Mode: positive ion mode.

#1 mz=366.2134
55.0546	7 (C4H7+)
56.0498	7 (C3H6N+)
60.0447	7 (C2H6NO+)
70.0652	100 (C4H8N+)
72.0808	56 (C4H10N+)
74.0601	4 (C3H8NO+)
83.0604	9 (C4H7N2+)
84.0444	21 (C4H6NO+)
84.0808	51 (C5H10N+)
86.0964	31 (C5H12N+)
88.0394	4 (C3H6NO2+)
93.0448	5 (C5H5N2+)
102.0550	7 (C4H8NO2+)
104.0530	5
110.0713	97 (C5H8N3+)
116.0706	6 (C5H10NO2+)
120.0808	14 (C8H10N+)
129.1023	31 (C6H13N2O+)
130.0499	4
130.0865	5 (C6H12NO2+)
130.1060	4
136.0758	6 (C8H10NO+)
147.1128	5 (C6H15N2O2+)
156.0768	36 (C6H10N3O2+)
157.0974	4 (C7H13N2O2+)
166.0618	6 (C7H8N3O2+)
185.0921	4
229.1548	16 (C11H21N2O3+)
234.1234	4
235.1190	19 (C11H15N4O2+)
251.1501	13 (C12H19N4O2+)
253.1304	6 (C11H17N4O3+)
279.1335	4
330.1926	10 (C17H24N5O2+ (2 H2O lost))
348.2033	15 (C17H26N5O3+ (H2O lost))
366.2148	26 (C17H28N5O4+ precursor)
ID: C17H28N5O4+; most likely C17H27N5O4 as [M+H]+. No structure assigned. (p = 0.93). Eluted at 43 s.
Structure candidates for C17H27N5O4 [M+H]+, most likely first: 28% CC(C)CC(NC(=O)C1CCCN1C(=O)C(N)Cc1cnc[nH]1)C(=O)O; 17% CCC(C)C(NC(=O)C1CCCN1C(=O)C(N)Cc1cnc[nH]1)C(=O)O; 55% not listed

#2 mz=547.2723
56.0497	12 (C3H6N+)
60.0447	9 (C2H6NO+)
69.0701	8 (C5H9+)
70.0289	8 (C3H4NO+)
70.0652	56 (C4H8N+)
72.0808	30 (C4H10N+)
74.0601	19 (C3H8NO+)
83.0605	9 (C4H7N2+)
84.0445	59 (C4H6NO+)
84.0808	99 (C5H10N+)
86.0965	100 (C5H12N+)
87.0554	8 (C3H7N2O+)
88.0395	8 (C3H6NO2+)
101.0711	27 (C4H9N2O+)
102.0551	22 (C4H8NO2+)
110.0713	17 (C5H8N3+)
116.0708	6 (C5H10NO2+)
129.0657	12 (C5H9N2O2+)
129.1022	38 (C6H13N2O+)
130.0499	10 (C5H8NO3+)
130.0864	9 (C6H12NO2+)
143.1178	7 (C7H15N2O+)
147.0760	9 (C5H11N2O3+)
147.1130	8 (C6H15N2O2+)
155.0813	7 (C7H11N2O2+)
157.1333	7 (C8H17N2O+)
159.0765	9 (C6H11N2O3+)
173.1286	9 (C8H17N2O2+)
185.0926	7 (C8H13N2O3+)
187.0715	8 (C7H11N2O4+)
187.1445	12 (C9H19N2O2+)
197.1292	7 (C10H17N2O2+)
201.0871	7 (C8H13N2O4+)
201.1232	7 (C9H17N2O3+)
215.1392	8 (C10H19N2O3+)
244.0930	7 (C9H14N3O5+)
ID: Tentative composition C22H39N6O10+. (p = 0.55). Eluted at 49 s.

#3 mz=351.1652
56.0498	16 (C3H6N+)
60.0448	10 (C2H6NO+)
70.0653	100 (C4H8N+)
71.0686	5
72.0808	29 (C4H10N+)
74.0601	14 (C3H8NO+)
84.0445	43 (C4H6NO+)
84.0809	67 (C5H10N+)
86.0600	6 (C4H8NO+)
86.0965	37 (C5H12N+)
88.0394	6 (C3H6NO2+)
101.0710	12 (C4H9N2O+)
102.0551	9 (C4H8NO2+)
104.0527	6
110.0714	20 (C5H8N3+)
115.0869	5 (C5H11N2O+)
116.0707	7 (C5H10NO2+)
120.0808	87 (C8H10N+)
127.0500	5 (C5H7N2O2+)
129.0659	11 (C5H9N2O2+)
129.1024	31 (C6H13N2O+)
130.0500	35 (C5H8NO3+)
130.0865	7 (C6H12NO2+)
136.0760	6 (C8H10NO+)
140.0823	5 (C6H10N3O+)
143.1181	5 (C7H15N2O+)
147.0765	47 (C5H11N2O3+)
147.1127	6 (C6H15N2O2+)
175.1195	8 (C6H15N4O2+)
177.1024	19 (C10H13N2O+)
186.0876	5 (C7H12N3O3+)
205.0972	5 (C11H13N2O2+)
231.1336	8 (C10H19N2O4+)
267.1344	5 (C13H19N2O4+ (C3H4N2O lost))
297.1447	19 (C14H21N2O5+ (C2H2N2 lost))
351.1653	13 (C16H23N4O5+ precursor)
ID: Tentatively Gly-Phe-Gln, NCC(=O)NC(Cc1ccccc1)C(=O)NC(CCC(N)=O)C(=O)O or a related isomer (C16H22N4O5, [M+H]+). Class: Carboxylic acids and derivatives. (p = 0.70). Eluted at 51 s.
Structure candidates for C16H22N4O5 [M+H]+, most likely first: 70% Gly-Phe-Gln, NCC(=O)NC(Cc1ccccc1)C(=O)NC(CCC(N)=O)C(=O)O; 30% not listed

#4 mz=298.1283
56.0499	12 (C3H6N+)
60.0447	8 (C2H6NO+)
69.0700	6 (C5H9+)
70.0652	90 (C4H8N+)
72.0808	19 (C4H10N+)
74.0600	7 (C3H8NO+)
84.0444	26 (C4H6NO+)
84.0808	56 (C5H10N+)
85.0284	7 (C4H5O2+)
86.0965	25 (C5H12N+)
87.0316	17
88.0393	8 (C3H6NO2+)
91.0543	29 (C7H7+)
102.0551	6 (C4H8NO2+)
103.0543	16 (C8H7+)
105.0699	9 (C8H9+)
107.0492	8 (C7H7O+)
110.0714	44
116.0709	6 (C5H10NO2+)
120.0808	77 (C8H10N+)
129.1023	21
130.0652	21 (C9H8N+)
130.0861	8 (C6H12NO2+)
131.0577	16
132.0808	28 (C9H10N+)
136.0618	43
136.0756	16 (C8H10NO+)
144.0808	13 (C10H10N+)
156.0808	17 (C11H10N+)
166.0723	10
198.0915	10 (C13H12NO+)
216.1022	12 (C13H14NO2+ (CH6O4 lost))
234.1125	64 (C13H16NO3+ (CH2O2 + H2O lost))
252.1234	11 (C13H18NO4+ (CH2O2 lost))
262.1074	60 (C14H16NO4+ (2 H2O lost))
280.1180	100 (C14H18NO5+ (H2O lost))
ID: C14H20NO6+; most likely C14H19NO6 as [M+H]+. No structure assigned. A better scan would help confirm this. (p = 0.90). Eluted at 53 s.
Structure candidates for C14H19NO6 [M+H]+, most likely first: 16% O=C(O)C(Cc1ccccc1)NCC(=O)C(O)C(O)CO; 12% O=C(O)C(Cc1ccccc1)NCC1(O)OCC(O)C1O; 72% not listed

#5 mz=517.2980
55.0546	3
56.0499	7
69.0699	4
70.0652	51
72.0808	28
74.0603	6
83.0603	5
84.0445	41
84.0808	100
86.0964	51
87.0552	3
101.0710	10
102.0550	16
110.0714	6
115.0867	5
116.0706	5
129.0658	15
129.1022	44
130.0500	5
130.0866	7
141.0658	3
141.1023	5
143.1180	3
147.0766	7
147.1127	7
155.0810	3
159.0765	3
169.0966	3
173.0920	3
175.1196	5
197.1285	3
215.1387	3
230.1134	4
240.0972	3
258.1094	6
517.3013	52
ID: Low-mass fragments fit 147.1127 C6H15N2O2+, 147.0766 C5H11N2O3+, 141.1023 C7H13N2O+, 130.0866 C6H12NO2+, 130.0500 C5H8NO3+, 129.1022 C6H13N2O+, 129.0658 C5H9N2O2+, 115.0867 C5H11N2O+, 110.0714 C5H8N3+, 102.0550 C4H8NO2+, 101.0710 C4H9N2O+, 86.0964 C5H12N+, 84.0808 C5H10N+, 84.0445 C4H6NO+, 83.0603 C4H7N2+, 74.0603 C3H8NO+, 72.0808 C4H10N+, 70.0652 C4H8N+, 56.0499 C3H6N+. Commonly read as 86.0964 (leucine or isoleucine immonium), 84.0808 (lysine or pipecolate immonium), 84.0445 (glutamate or glutamine fragment), though other structures fit. Tentative formulas, best first: C22H41N6O8+ 0.10. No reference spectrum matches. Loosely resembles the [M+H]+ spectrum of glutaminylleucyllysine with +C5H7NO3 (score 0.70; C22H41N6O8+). Eluted at 54 s.

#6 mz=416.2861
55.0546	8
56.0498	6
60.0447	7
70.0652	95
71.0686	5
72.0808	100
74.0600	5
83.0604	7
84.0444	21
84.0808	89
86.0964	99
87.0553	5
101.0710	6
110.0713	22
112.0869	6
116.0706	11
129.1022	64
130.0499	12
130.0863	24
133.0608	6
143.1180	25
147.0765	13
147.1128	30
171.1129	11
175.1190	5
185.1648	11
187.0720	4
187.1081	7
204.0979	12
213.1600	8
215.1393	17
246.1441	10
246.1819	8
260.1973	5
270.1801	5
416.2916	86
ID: Low-mass fragments fit 171.1129 C8H15N2O2+, 147.1128 C6H15N2O2+, 147.0765 C5H11N2O3+, 143.1180 C7H15N2O+, 130.0863 C6H12NO2+, 130.0499 C5H8NO3+, 129.1022 C6H13N2O+, 116.0706 C5H10NO2+, 112.0869 C5H10N3+, 110.0713 C5H8N3+, 101.0710 C4H9N2O+, 86.0964 C5H12N+, 84.0808 C5H10N+, 84.0444 C4H6NO+, 83.0604 C4H7N2+, 72.0808 C4H10N+, 70.0652 C4H8N+, 60.0447 C2H6NO+, 56.0498 C3H6N+, 55.0546 C4H7+. Commonly read as 110.0713 (histidine immonium), 86.0964 (leucine or isoleucine immonium), 84.0808 (lysine or pipecolate immonium), though other structures fit. Tentative formulas, best first: C19H38N5O5+ 0.31. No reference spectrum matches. Eluted at 55 s.

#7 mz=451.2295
56.0499	7 (C3H6N+)
60.0447	4 (C2H6NO+)
60.0559	8
70.0289	7 (C3H4NO+)
70.0652	100 (C4H8N+)
72.0808	10 (C4H10N+)
74.0600	4 (C3H8NO+)
84.0444	16 (C4H6NO+)
84.0808	13 (C5H10N+)
86.0964	11 (C5H12N+)
87.0554	55 (C3H7N2O+)
102.0551	8 (C4H8NO2+)
104.0528	4
110.0715	15 (C5H8N3+)
112.0507	7 (C4H6N3O+)
112.0870	17 (C5H10N3+)
115.0503	15 (C4H7N2O2+)
120.0808	53 (C8H10N+)
127.0504	4 (C5H7N2O2+)
129.1025	6 (C6H13N2O+)
136.0620	8 (C5H6N5+)
136.0755	5 (C8H10NO+)
140.0818	4
157.1083	4
172.0726	7
175.1190	4 (C6H15N4O2+)
217.0979	7 (C12H13N2O2+)
223.1077	6 (C11H15N2O3+)
229.0936	17 (C8H13N4O4+)
241.1300	8 (C10H17N4O3+)
287.1355	6 (C11H19N4O5+)
304.1623	9 (C11H22N5O5+)
331.1399	4
348.1668	13 (C16H22N5O4+)
376.1629	6
451.2297	61 (C20H31N6O6+ precursor)
ID: Tentative composition C20H31N6O6+. (p = 0.54). Eluted at 59 s.
Structure candidates for C20H30N6O6 [M+H]+, most likely first: 7% Arg-Phe-Glu, NC(N)=NCCCC(N)C(=O)NC(Cc1ccccc1)C(=O)NC(CCC(=O)O)C(=O)O; 4% Glu-Phe-Arg, NC(N)=NCCCC(NC(=O)C(Cc1ccccc1)NC(=O)C(N)CCC(=O)O)C(=O)O; 3% Arg-Glu-Phe, NC(N)=NCCCC(N)C(=O)NC(CCC(=O)O)C(=O)NC(Cc1ccccc1)C(=O)O; 86% not listed

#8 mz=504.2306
56.0498	4 (C3H6N+)
60.0447	3
69.0700	4
70.0290	3
70.0652	38 (C4H8N+)
72.0809	25 (C4H10N+)
74.0600	3
83.0603	3
84.0444	35 (C4H6NO+)
84.0808	49 (C5H10N+)
86.0964	100 (C5H12N+)
87.0553	4
88.0393	8 (C3H6NO2+)
101.0714	6 (C4H9N2O+)
102.0550	15 (C4H8NO2+)
110.0713	3
120.0808	5 (C8H10N+)
129.0658	5 (C5H9N2O2+)
129.1021	17 (C6H13N2O+)
130.0500	3
132.1020	4
143.0814	2
161.0921	3
169.1339	3
185.0557	7 (C7H9N2O4+)
185.1290	4
201.0869	2
201.1239	5 (C9H17N2O3+)
231.0608	6 (C8H11N2O6+)
240.0975	2
244.0930	2
245.0770	2
247.1098	5
259.0927	3
344.1454	11 (C14H22N3O7+)
415.1815	4
ID: C20H34N5O10+; most likely C20H33N5O10 as [M+H]+. No structure assigned. (p = 0.86). Eluted at 80 s.

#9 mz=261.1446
55.0545	2
56.0498	7 (C3H6N+)
69.0700	3
70.0652	5 (C4H8N+)
72.0808	14 (C4H10N+)
83.0603	6 (C4H7N2+)
84.0444	78 (C4H6NO+)
84.0808	37 (C5H10N+)
85.0841	2
86.0600	2
86.0964	100 (C5H12N+)
87.0997	2
101.0710	2
102.0550	3
103.0544	2
114.0548	2
120.0808	35 (C8H10N+)
129.0660	1
129.1022	10 (C6H13N2O+)
130.0499	9 (C5H8NO3+)
130.0863	13 (C6H12NO2+)
132.1019	54 (C6H14NO2+)
133.1053	2
142.0499	4 (C6H8NO3+)
147.1128	10 (C6H15N2O2+)
152.1067	1
169.0862	2
182.1290	6
183.1129	6 (C9H15N2O2+ (C2H6O3 lost))
197.1284	7 (C10H17N2O2+ (CH2O2 + H2O lost))
198.1125	9 (C10H16NO3+ (CH5NO2 lost))
210.1237	2
243.1334	9 (C11H19N2O4+ (H2O lost))
244.1177	10 (C11H18NO5+ (NH3 lost))
252.1524	10
261.1444	20 (C11H21N2O5+ precursor)
ID: Tentatively gamma-Glutamylleucine, CC(C)CC(NC(=O)CCC(N)C(=O)O)C(=O)O or a related isomer (C11H20N2O5, [M+H]+). Class: Carboxylic acids and derivatives. (p = 0.54). Eluted at 89 s.
Structure candidates for C11H20N2O5 [M+H]+, most likely first: 54% gamma-Glutamylleucine, CC(C)CC(NC(=O)CCC(N)C(=O)O)C(=O)O; 15% gamma-Glu-Ile, CCC(C)C(NC(=O)CCC(N)C(=O)O)C(=O)O; 8% 2-[[(4S)-4-amino-4-carboxybutanoyl]amino]hexanoic acid, CCCCC(NC(=O)CCC(N)C(=O)O)C(=O)O; 23% not listed

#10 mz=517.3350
55.0546	2
56.0499	4
70.0652	24 (C4H8N+)
72.0808	33 (C4H10N+)
83.0606	4 (C4H7N2+)
84.0444	18 (C4H6NO+)
84.0808	100 (C5H10N+)
86.0964	41 (C5H12N+)
87.0556	5 (C3H7N2O+)
101.0713	5 (C4H9N2O+)
101.1075	2
102.0550	5 (C4H8NO2+)
129.0659	6 (C5H9N2O2+)
129.1023	30 (C6H13N2O+)
130.0502	1
133.0611	2
141.1021	3
143.1183	4
147.0769	2
155.0821	1
169.0974	3
183.1495	2
186.1244	4 (C8H16N3O2+)
197.1655	3
200.1039	4
203.1033	2
229.0024	3
231.1714	4
240.0984	2
257.1974	3
267.1815	5 (C13H23N4O2+)
268.1658	2
285.1935	6
370.2823	2
398.2756	8 (C19H36N5O4+)
517.3362	49 (C23H45N6O7+ precursor)
ID: C23H45N6O7+; most likely C23H44N6O7 as [M+H]+. No structure assigned. (p = 0.72). Eluted at 105 s.

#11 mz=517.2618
55.0546	2
56.0499	3
60.0447	3
70.0652	43 (C4H8N+)
71.0687	2
72.0808	54 (C4H10N+)
74.0601	3
83.0605	9 (C4H7N2+)
84.0444	34 (C4H6NO+)
84.0808	100 (C5H10N+)
86.0964	48 (C5H12N+)
87.0553	10 (C3H7N2O+)
101.0709	11 (C4H9N2O+)
102.0549	9 (C4H8NO2+)
110.0715	7 (C5H8N3+)
129.0659	8 (C5H9N2O2+)
129.1022	37 (C6H13N2O+)
130.0497	3
130.0860	5 (C6H12NO2+)
133.0606	2
136.0621	3
136.0758	3
141.1022	2
143.1177	6 (C7H15N2O+)
159.0764	3
169.0967	5 (C8H13N2O2+)
203.1031	6
215.1389	2
230.1138	3
231.1703	3
243.1342	2
267.1816	2
315.1295	3
370.2834	2
398.2759	6 (C19H36N5O4+)
499.2500	3
ID: Tentative composition C21H37N6O9+. (p = 0.69). Eluted at 111 s.

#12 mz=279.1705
69.0699	10 (C5H9+)
70.0651	2
84.0808	1
86.0963	100 (C5H12N+)
120.0807	19 (C8H10N+)
166.0861	5 (C9H12NO2+)
279.1701	6 (C15H23N2O3+ precursor)
ID: Tentatively H-Leu-Phe-OH, CC(C)CC(N)C(=O)NC(Cc1ccccc1)C(=O)O or a related isomer (C15H22N2O3, [M+H]+). Class: Carboxylic acids and derivatives. (p = 0.52). Eluted at 135 s.
Structure candidates for C15H22N2O3 [M+H]+, most likely first: 52% H-Leu-Phe-OH, CC(C)CC(N)C(=O)NC(Cc1ccccc1)C(=O)O; 6% H-Ile-Phe, CCC(C)C(N)C(=O)NC(Cc1ccccc1)C(=O)O; 42% not listed

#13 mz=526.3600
55.0545	3
56.0498	5 (C3H6N+)
60.0446	3
69.0699	3
70.0652	76 (C4H8N+)
72.0808	43 (C4H10N+)
74.0600	3
84.0445	9 (C4H6NO+)
84.0808	19 (C5H10N+)
86.0964	100 (C5H12N+)
87.0552	3
87.0997	2
88.0393	3
102.0552	3
104.0530	4
110.0713	11 (C5H8N3+)
116.0705	4
120.0808	23 (C8H10N+)
121.0844	3
129.1023	12 (C6H13N2O+)
130.0863	29 (C6H12NO2+)
136.0757	5 (C8H10NO+)
141.1021	3
143.1180	30 (C7H15N2O+)
171.1127	23 (C8H15N2O2+)
173.1285	3
183.1493	5 (C10H19N2O+)
197.1286	2
199.1807	3
211.1445	4
229.1545	3
239.1754	4 (C13H23N2O2+)
243.1703	6 (C12H23N2O3+)
284.1969	40 (C14H26N3O3+)
369.2856	6 (C19H37N4O3+)
397.2809	10 (C20H37N4O4+)
ID: C26H48N5O6+; most likely C26H47N5O6 as [M+H]+. No structure assigned. (p = 0.72). Eluted at 147 s.

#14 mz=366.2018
55.0545	7 (C4H7+)
56.0498	6 (C3H6N+)
60.0447	11 (C2H6NO+)
69.0701	9 (C5H9+)
70.0652	46 (C4H8N+)
72.0808	24 (C4H10N+)
84.0443	16 (C4H6NO+)
84.0808	19 (C5H10N+)
86.0964	100 (C5H12N+)
87.0552	8 (C3H7N2O+)
96.0443	13 (C5H6NO+)
110.0712	14 (C5H8N3+)
120.0808	70 (C8H10N+)
126.0219	24
126.0551	8 (C6H8NO2+)
128.1071	6 (C7H14NO+)
129.1022	12 (C6H13N2O+)
133.1013	6 (C10H13+)
136.0760	14 (C8H10NO+)
138.0550	74 (C7H8NO2+)
157.1010	6 (C12H13+)
157.1336	13 (C8H17N2O+)
166.0863	11 (C9H12NO2+)
168.0656	18 (C8H10NO3+)
171.1169	16 (C13H15+)
173.1284	47 (C8H17N2O2+)
185.1305	9
197.1328	8 (C15H17+)
199.1119	7 (C14H15O+)
199.1480	14 (C15H19+)
201.1236	18 (C9H17N2O3+)
204.0869	8 (C8H14NO5+)
207.1136	10 (C11H15N2O2+)
213.1635	15 (C16H21+)
223.1480	8 (C17H19+)
241.1588	34 (C17H21O+)
ID: C18H28N3O5+; most likely C18H27N3O5 as [M+H]+. No structure assigned. Class: Polypeptides. (p = 0.99). Eluted at 153 s.
Structure candidates for C18H27N3O5 [M+H]+, most likely first: 8% Leu-Ser-Phe, CC(C)CC(N)C(=O)NC(CO)C(=O)NC(Cc1ccccc1)C(=O)O; 3% Ser-Leu-Phe, CC(C)CC(NC(=O)C(N)CO)C(=O)NC(Cc1ccccc1)C(=O)O; 89% not listed

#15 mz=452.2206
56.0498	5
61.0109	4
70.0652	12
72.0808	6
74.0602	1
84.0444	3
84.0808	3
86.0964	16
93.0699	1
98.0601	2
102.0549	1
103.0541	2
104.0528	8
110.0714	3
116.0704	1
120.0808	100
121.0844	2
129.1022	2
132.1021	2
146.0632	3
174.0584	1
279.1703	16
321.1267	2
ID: Low-mass fragments fit 120.0808 C8H10N+, 86.0964 C5H12N+, 72.0808 C4H10N+, 70.0652 C4H8N+, 56.0498 C3H6N+. Commonly read as 120.0808 (phenylalanine immonium), though other structures fit. Tentative formulas, best first: C22H34N3O5S+ 0.43. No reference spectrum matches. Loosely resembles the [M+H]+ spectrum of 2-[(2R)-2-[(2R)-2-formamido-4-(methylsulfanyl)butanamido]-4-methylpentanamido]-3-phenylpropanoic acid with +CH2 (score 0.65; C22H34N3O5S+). Eluted at 155 s.

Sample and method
Species: Mus musculus
MS platform: Q Exactive
Sample: time: 89 days post infection; distance from anus: 50 cm; material: small intestine tissue; method: C8 reverse phase, positive mode, Q Exactive ddMS2; health: healthy; treatment: uninfected control; setting: duodenum
Title: Mice GIMap Small-Intestine Positive
